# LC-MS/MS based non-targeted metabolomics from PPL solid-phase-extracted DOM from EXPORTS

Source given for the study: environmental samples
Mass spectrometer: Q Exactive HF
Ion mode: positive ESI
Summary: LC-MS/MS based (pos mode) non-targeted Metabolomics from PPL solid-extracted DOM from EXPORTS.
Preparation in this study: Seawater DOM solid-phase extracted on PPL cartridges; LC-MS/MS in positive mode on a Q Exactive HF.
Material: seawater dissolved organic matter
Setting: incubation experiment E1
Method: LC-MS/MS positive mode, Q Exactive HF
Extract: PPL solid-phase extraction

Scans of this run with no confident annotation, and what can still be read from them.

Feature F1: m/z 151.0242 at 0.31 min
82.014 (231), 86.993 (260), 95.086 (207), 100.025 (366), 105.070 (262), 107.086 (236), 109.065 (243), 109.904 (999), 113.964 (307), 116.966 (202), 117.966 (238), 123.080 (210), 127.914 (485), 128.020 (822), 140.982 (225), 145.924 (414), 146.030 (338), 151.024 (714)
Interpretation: No annotation.

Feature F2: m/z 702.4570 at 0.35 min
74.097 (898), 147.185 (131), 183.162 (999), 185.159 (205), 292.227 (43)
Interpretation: Low-mass fragments fit 74.097 C4H12N+. Ranked ion formulas (unconfirmed): C40H64NO9+, score 0.36.

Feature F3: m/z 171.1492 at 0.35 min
55.055 (89, C4H7+ loss of C5H12N2O), 72.045 (937, C3H6NO+ loss of C6H13N), 83.086 (282, C6H11+ loss of C3H8N2O), 89.071 (999, C3H9N2O+ loss of C6H10), 89.940 (48), 141.970 (42), 148.977 (153), 171.149 (931, precursor)
Interpretation: Likely formula C9H18N2O ([M+H]+, ion C9H19N2O+). Estimated probability 0.89.
Chance of each structure for C9H18N2O [M+H]+: 3-Cyclohexyl-1,1-dimethylurea, CN(C)C(=O)NC1CCCCC1: 0.14 | something else: 0.86

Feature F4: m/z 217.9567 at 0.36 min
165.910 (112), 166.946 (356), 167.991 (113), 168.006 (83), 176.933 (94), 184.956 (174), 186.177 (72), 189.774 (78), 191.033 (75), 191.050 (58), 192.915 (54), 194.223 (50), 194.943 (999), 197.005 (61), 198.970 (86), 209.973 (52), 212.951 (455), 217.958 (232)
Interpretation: Reads as inorganic or metal-containing ion. Estimated probability 0.80.

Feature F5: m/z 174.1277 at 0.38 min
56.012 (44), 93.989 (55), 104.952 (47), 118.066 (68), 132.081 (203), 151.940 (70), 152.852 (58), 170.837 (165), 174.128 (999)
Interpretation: Likely formula C12H15N ([M+H]+, ion C12H16N+).

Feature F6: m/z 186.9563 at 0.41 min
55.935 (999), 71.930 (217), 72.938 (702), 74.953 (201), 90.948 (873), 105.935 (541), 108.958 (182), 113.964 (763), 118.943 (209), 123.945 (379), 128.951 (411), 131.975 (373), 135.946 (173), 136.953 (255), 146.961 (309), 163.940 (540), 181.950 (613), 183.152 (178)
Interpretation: Reads as inorganic or metal-containing ion. Estimated probability 0.80.

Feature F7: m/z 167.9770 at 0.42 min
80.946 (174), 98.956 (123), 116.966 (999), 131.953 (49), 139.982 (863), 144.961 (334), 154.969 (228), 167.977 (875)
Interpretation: Reads as inorganic or metal-containing ion. Estimated probability 0.80.

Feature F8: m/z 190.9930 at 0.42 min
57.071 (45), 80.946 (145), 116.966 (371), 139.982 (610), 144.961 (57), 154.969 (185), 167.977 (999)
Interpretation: Reads as inorganic or metal-containing ion. Estimated probability 0.80.

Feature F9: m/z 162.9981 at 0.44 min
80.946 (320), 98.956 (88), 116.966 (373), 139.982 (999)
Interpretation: Reads as inorganic or metal-containing ion. Estimated probability 0.80.

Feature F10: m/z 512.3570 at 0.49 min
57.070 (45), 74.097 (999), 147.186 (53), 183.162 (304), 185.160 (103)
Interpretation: Low-mass fragments fit 74.097 C4H12N+. Ranked ion formulas (unconfirmed): C28H50NO7+, score 0.20.

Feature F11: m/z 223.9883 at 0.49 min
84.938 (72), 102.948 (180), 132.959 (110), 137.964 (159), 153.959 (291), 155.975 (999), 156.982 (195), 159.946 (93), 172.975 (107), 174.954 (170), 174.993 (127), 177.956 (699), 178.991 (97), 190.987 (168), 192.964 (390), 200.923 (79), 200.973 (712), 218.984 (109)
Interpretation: Reads as inorganic or metal-containing ion. Estimated probability 0.80.

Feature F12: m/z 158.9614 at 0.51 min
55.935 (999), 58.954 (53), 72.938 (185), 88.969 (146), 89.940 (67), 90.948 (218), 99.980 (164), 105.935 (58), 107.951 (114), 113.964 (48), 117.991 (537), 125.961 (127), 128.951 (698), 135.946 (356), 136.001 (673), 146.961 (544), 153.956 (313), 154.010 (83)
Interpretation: Reads as inorganic or metal-containing ion. Estimated probability 0.80.

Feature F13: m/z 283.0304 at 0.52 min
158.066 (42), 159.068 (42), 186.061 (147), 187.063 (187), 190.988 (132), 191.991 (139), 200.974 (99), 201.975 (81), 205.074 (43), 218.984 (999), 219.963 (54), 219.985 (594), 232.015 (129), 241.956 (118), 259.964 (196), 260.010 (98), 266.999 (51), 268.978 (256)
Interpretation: Reads as inorganic or metal-containing ion. A better scan would help confirm this. Estimated probability 0.78.

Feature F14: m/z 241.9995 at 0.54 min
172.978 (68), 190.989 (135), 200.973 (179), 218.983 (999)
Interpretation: Reads as inorganic or metal-containing ion. Estimated probability 0.80.

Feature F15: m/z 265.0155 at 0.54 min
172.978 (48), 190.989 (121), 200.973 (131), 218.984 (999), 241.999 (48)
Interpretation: Reads as metal adduct ion. Estimated probability 0.66.

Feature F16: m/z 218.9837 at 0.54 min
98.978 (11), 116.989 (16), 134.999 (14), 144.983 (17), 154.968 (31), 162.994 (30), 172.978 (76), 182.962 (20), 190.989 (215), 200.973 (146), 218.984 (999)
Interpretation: Reads as inorganic or metal-containing ion. A better scan would help confirm this. Estimated probability 0.78.

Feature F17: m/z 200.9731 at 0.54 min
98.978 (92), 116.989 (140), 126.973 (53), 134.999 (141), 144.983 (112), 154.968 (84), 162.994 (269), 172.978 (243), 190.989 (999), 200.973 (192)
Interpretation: Reads as calcium adduct ion (CaC8H3NO3+). Estimated probability 0.93.

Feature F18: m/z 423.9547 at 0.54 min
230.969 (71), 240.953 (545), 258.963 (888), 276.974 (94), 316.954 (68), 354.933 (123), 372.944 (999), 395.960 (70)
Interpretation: Reads as inorganic or metal-containing ion. Estimated probability 0.80.

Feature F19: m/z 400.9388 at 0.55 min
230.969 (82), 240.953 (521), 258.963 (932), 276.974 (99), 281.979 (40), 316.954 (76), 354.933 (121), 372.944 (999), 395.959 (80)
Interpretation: Reads as inorganic or metal-containing ion. Estimated probability 0.80.

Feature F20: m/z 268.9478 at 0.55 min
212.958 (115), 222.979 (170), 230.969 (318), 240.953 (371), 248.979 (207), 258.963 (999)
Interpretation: Reads as inorganic or metal-containing ion. Estimated probability 0.80.

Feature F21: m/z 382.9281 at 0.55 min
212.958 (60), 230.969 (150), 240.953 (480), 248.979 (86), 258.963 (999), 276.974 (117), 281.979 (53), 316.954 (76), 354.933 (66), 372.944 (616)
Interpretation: Reads as inorganic or metal-containing ion. Estimated probability 0.80.

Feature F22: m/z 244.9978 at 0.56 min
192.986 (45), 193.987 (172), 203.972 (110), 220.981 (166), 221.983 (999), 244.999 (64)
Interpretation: Reads as inorganic or metal-containing ion. Estimated probability 0.80.

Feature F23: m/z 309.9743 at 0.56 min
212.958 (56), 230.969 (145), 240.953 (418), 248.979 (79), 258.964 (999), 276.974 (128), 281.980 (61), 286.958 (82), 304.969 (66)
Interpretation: Reads as inorganic or metal-containing ion. Estimated probability 0.80.

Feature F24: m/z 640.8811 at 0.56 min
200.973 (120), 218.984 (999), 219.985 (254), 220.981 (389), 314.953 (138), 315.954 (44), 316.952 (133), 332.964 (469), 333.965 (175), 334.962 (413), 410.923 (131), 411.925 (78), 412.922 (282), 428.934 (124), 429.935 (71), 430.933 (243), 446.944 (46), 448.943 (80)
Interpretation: Reads as inorganic or metal-containing ion. Estimated probability 0.80.

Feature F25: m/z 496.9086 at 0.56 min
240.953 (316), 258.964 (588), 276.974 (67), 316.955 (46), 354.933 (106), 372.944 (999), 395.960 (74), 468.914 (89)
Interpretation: Reads as inorganic or metal-containing ion. Estimated probability 0.80.
